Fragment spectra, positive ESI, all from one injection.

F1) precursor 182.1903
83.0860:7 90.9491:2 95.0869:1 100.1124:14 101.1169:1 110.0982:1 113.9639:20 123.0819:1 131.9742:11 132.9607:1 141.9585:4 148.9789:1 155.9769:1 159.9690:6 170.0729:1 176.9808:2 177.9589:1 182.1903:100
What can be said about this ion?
Ion formula C12H24N+; adduct and structure open. Eluted at 2.7 min.

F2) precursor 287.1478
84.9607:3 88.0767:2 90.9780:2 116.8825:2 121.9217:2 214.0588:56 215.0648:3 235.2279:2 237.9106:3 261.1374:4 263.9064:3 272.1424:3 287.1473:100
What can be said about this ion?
Best ion formula, uncertain: C13H20N4NaO2+. This ion alone may not settle the call. Eluted at 2.3 min.
Fragment ions: 90.9780 C3NaO2+ | 214.0588 C9H9N3NaO2+ (loss of C4H11N) | 287.1473 precursor

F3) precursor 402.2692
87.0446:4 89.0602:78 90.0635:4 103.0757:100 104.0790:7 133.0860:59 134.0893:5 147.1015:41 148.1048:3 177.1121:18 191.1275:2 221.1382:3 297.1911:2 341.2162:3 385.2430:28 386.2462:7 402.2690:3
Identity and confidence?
Likely COCCOCCOCCOCCOCCOCCOCCOCCO (C17H36O9, [M+NH4]+). Likely class: Organooxygen compounds. Eluted at 2.4 min.
Ranked candidates for C17H36O9 [M+NH4]+: COCCOCCOCCOCCOCCOCCOCCOCCO, p=0.77 | not listed, p=0.23
Fragment ions: 89.0602 C4H9O2+ | 103.0757 C5H11O2+ from *CCOCCOC | 133.0860 C6H13O3+ | 147.1015 C7H15O3+ from *CCOCCOCCOC | 177.1121 C8H17O4+ | 385.2430 C17H37O9+ (loss of NH3) | 402.2690 precursor

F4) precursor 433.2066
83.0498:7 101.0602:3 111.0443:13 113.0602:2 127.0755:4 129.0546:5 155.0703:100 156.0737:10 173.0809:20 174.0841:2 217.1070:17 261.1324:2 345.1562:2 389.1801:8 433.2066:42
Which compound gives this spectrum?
Tentatively 1,4,7,14,17,20-hexaoxacyclohexacosane-8,13,21,26-tetrone, O=C1CCCCC(=O)OCCOCCOC(=O)CCCCC(=O)OCCOCCO1 (C20H32O10, [M+H]+). Likely class: Carboxylic acids and derivatives. Eluted at 2.6 min.
Ranked candidates for C20H32O10 [M+H]+: 1,4,7,14,17,20-hexaoxacyclohexacosane-8,13,21,26-tetrone, O=C1CCCCC(=O)OCCOCCOC(=O)CCCCC(=O)OCCOCCO1, p=0.67 | not listed, p=0.33
Fragment ions: 83.0498 C5H7O+ | 111.0443 C6H7O2+ | 127.0755 C7H11O2+ | 129.0546 C6H9O3+ | 173.0809 C8H13O4+ | 217.1070 C10H17O5+ | 389.1801 C18H29O9+ (loss of C2H4O) | 433.2066 precursor

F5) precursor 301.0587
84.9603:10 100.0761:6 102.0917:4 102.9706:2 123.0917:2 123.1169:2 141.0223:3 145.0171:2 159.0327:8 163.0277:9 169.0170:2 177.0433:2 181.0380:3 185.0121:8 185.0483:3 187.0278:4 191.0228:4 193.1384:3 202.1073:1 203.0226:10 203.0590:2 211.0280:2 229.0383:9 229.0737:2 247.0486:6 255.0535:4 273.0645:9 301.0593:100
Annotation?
Reads as metal adduct ion. Eluted at 2.4 min.

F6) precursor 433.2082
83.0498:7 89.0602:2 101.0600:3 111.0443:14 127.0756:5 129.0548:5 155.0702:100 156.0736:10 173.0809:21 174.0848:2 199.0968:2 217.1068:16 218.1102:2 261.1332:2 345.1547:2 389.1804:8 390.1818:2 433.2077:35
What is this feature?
Tentatively 1,4,7,14,17,20-hexaoxacyclohexacosane-8,13,21,26-tetrone, O=C1CCCCC(=O)OCCOCCOC(=O)CCCCC(=O)OCCOCCO1 (C20H32O10, [M+H]+). Likely class: Carboxylic acids and derivatives. Eluted at 2.4 min.
Ranked candidates for C20H32O10 [M+H]+: 1,4,7,14,17,20-hexaoxacyclohexacosane-8,13,21,26-tetrone, O=C1CCCCC(=O)OCCOCCOC(=O)CCCCC(=O)OCCOCCO1, p=0.67 | not listed, p=0.33
Fragment ions: 83.0498 C5H7O+ | 111.0443 C6H7O2+ | 127.0756 C7H11O2+ | 129.0548 C6H9O3+ | 173.0809 C8H13O4+ | 217.1068 C10H17O5+ | 389.1804 C18H29O9+ (loss of C2H4O) | 433.2077 precursor

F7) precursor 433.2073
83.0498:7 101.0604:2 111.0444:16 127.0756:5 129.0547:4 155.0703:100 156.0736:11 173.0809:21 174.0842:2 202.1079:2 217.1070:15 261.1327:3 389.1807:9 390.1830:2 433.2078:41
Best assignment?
Tentatively 1,4,7,14,17,20-hexaoxacyclohexacosane-8,13,21,26-tetrone, O=C1CCCCC(=O)OCCOCCOC(=O)CCCCC(=O)OCCOCCO1 (C20H32O10, [M+H]+). Likely class: Carboxylic acids and derivatives. Eluted at 2.3 min.
Ranked candidates for C20H32O10 [M+H]+: 1,4,7,14,17,20-hexaoxacyclohexacosane-8,13,21,26-tetrone, O=C1CCCCC(=O)OCCOCCOC(=O)CCCCC(=O)OCCOCCO1, p=0.67 | not listed, p=0.33
Fragment ions: 83.0498 C5H7O+ | 111.0444 C6H7O2+ | 127.0756 C7H11O2+ | 173.0809 C8H13O4+ | 217.1070 C10H17O5+ | 389.1807 C18H29O9+ (loss of C2H4O) | 433.2078 precursor

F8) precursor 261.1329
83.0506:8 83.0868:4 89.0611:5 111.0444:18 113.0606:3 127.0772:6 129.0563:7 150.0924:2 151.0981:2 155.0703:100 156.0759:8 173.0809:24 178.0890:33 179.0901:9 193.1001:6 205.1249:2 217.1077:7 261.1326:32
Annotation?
Probably not a sample metabolite as such: magnesium adduct ion, MgC12H19N3O2+. Eluted at 2.4 min.

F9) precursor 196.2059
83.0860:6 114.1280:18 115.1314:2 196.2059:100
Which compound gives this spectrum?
Likely N,N-Dicyclohexylmethylamine, CN(C1CCCCC1)C1CCCCC1 (C13H25N, [M+H]+). Likely class: Organonitrogen compounds. Eluted at 2.7 min.
Ranked candidates for C13H25N [M+H]+: N,N-Dicyclohexylmethylamine, CN(C1CCCCC1)C1CCCCC1, p=0.88 | N-hept-6-enylcyclohexanamine, C=CCCCCCNC1CCCCC1, p=0.05 | not listed, p=0.07
Fragment ions: 83.0860 C6H11+ from *C1CCCCC1 | 114.1280 C7H16N+ from *N(C)C1CCCCC1 | 196.2059 precursor

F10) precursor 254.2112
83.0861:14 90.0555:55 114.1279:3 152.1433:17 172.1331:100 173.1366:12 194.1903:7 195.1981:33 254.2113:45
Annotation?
Best ion formula, uncertain: C15H28NO2+. Eluted at 2.4 min.
Fragment ions: 83.0861 C6H11+ | 90.0555 C3H8NO2+ | 152.1433 C10H18N+ | 172.1331 C9H18NO2+ (loss of C6H10) | 194.1903 C13H24N+ (loss of C2H4O2) | 254.2113 precursor

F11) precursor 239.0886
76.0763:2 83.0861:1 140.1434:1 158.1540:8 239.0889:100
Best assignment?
Ion formula C10H16NaO5+; adduct and structure open. This ion alone may not settle the call. Eluted at 2.4 min.

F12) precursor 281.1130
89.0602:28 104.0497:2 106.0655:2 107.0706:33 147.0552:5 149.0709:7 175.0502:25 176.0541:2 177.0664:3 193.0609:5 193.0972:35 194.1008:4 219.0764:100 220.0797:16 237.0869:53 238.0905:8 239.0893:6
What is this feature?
Best ion formula, uncertain: C13H17N2O5+. This ion alone may not settle the call. Eluted at 2.3 min.
Fragment ions: 89.0602 C4H9O2+ | 107.0706 C4H11O3+ | 147.0552 C8H7N2O+ | 149.0709 C8H9N2O+ | 175.0502 C9H7N2O2+ | 193.0609 C9H9N2O3+ (loss of C4H8O2) | 193.0972 C10H13N2O2+ (loss of C3H4O3) | 219.0764 C11H11N2O3+ (loss of C2H6O2) | 237.0869 C11H13N2O4+ (loss of C2H4O)

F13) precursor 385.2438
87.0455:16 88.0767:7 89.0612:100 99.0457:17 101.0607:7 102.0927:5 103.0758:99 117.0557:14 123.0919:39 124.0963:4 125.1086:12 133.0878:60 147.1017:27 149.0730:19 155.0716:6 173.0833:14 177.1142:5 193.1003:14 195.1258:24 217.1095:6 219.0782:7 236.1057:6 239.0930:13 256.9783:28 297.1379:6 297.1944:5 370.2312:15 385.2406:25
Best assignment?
Tentatively COCCOCCOCCOCCOCCOCCOCCOCCO or a related isomer (C17H36O9, [M+H]+). Eluted at 2.5 min.
Ranked candidates for C17H36O9 [M+H]+: COCCOCCOCCOCCOCCOCCOCCOCCO, p=0.35 | not listed, p=0.65
Fragment ions: 87.0455 C4H7O2+ | 89.0612 C4H9O2+ | 99.0457 C5H7O2+ | 101.0607 C5H9O2+ | 103.0758 C5H11O2+ | 117.0557 C5H9O3+ | 133.0878 C6H13O3+ | 147.1017 C7H15O3+ | 177.1142 C8H17O4+ | 193.1003 C15H13+ | 297.1944 C13H29O7+ (loss of C4H8O2) | 385.2406 precursor

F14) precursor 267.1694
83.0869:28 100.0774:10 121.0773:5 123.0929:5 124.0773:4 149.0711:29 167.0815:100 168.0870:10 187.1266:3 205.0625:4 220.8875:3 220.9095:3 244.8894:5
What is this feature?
Best ion formula, uncertain: C14H23N2O3+. Eluted at 2.6 min.
Fragment ions: 83.0869 C6H11+ | 100.0774 C5H10NO+ | 121.0773 C7H9N2+ | 123.0929 C7H11N2+ | 149.0711 C8H9N2O+ | 167.0815 C8H11N2O2+

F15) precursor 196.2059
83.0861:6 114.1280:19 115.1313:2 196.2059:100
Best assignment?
Likely N,N-Dicyclohexylmethylamine, CN(C1CCCCC1)C1CCCCC1 (C13H25N, [M+H]+). Likely class: Organonitrogen compounds. Eluted at 2.6 min.
Ranked candidates for C13H25N [M+H]+: N,N-Dicyclohexylmethylamine, CN(C1CCCCC1)C1CCCCC1, p=0.88 | N-hept-6-enylcyclohexanamine, C=CCCCCCNC1CCCCC1, p=0.05 | not listed, p=0.07
Fragment ions: 83.0861 C6H11+ from *C1CCCCC1 | 114.1280 C7H16N+ from *N(C)C1CCCCC1 | 196.2059 precursor

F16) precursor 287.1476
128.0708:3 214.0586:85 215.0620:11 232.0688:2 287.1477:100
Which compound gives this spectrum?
Best ion formula, uncertain: C13H20N4NaO2+. This ion alone may not settle the call. Eluted at 2.6 min.
Fragment ions: 214.0586 C9H9N3NaO2+ (loss of C4H11N) | 287.1477 precursor

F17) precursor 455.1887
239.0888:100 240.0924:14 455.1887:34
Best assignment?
Best ion formula, uncertain: C20H32NaO10+. This ion alone may not settle the call. Eluted at 2.6 min.

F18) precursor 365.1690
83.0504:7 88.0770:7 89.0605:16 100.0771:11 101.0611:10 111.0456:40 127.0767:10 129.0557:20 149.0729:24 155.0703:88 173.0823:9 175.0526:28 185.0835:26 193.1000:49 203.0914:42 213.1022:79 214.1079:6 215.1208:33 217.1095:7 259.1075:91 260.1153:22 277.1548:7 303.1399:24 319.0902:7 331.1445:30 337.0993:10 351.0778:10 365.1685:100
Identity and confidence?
Best ion formula, uncertain: C18H25N2O6+. A better scan would help confirm this. Eluted at 2.7 min.
Fragment ions: 83.0504 C5H7O+ | 88.0770 C4H10NO+ | 89.0605 C4H9O2+ | 100.0771 C5H10NO+ | 101.0611 C5H9O2+ | 111.0456 C6H7O2+ | 127.0767 C7H11O2+ | 129.0557 C6H9O3+ | 149.0729 C8H9N2O+ | 173.0823 C8H13O4+ | 175.0526 C9H7N2O2+ | 193.1000 C15H13+ | 203.0914 C9H15O5+ | 213.1022 C13H13N2O+ | 215.1208 C13H15N2O+ | 217.1095 C10H17O5+ | 259.1075 C14H15N2O3+ | 260.1153 C11H18NO6+ | 277.1548 C15H21N2O3+ (loss of C3H4O3) | 365.1685 precursor

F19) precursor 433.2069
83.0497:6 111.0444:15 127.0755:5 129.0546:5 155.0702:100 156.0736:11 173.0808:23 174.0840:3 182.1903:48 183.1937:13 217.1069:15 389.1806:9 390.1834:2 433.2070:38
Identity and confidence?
Tentatively 1,4,7,14,17,20-hexaoxacyclohexacosane-8,13,21,26-tetrone, O=C1CCCCC(=O)OCCOCCOC(=O)CCCCC(=O)OCCOCCO1 (C20H32O10, [M+H]+). Likely class: Carboxylic acids and derivatives. Eluted at 2.5 min.
Ranked candidates for C20H32O10 [M+H]+: 1,4,7,14,17,20-hexaoxacyclohexacosane-8,13,21,26-tetrone, O=C1CCCCC(=O)OCCOCCOC(=O)CCCCC(=O)OCCOCCO1, p=0.65 | not listed, p=0.35
Fragment ions: 83.0497 C5H7O+ | 111.0444 C6H7O2+ | 127.0755 C7H11O2+ | 129.0546 C6H9O3+ | 173.0808 C8H13O4+ | 217.1069 C10H17O5+ | 389.1806 C18H29O9+ (loss of C2H4O) | 433.2070 precursor

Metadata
Organism: Homo sapiens
MS platform: Q Exactive
Preparation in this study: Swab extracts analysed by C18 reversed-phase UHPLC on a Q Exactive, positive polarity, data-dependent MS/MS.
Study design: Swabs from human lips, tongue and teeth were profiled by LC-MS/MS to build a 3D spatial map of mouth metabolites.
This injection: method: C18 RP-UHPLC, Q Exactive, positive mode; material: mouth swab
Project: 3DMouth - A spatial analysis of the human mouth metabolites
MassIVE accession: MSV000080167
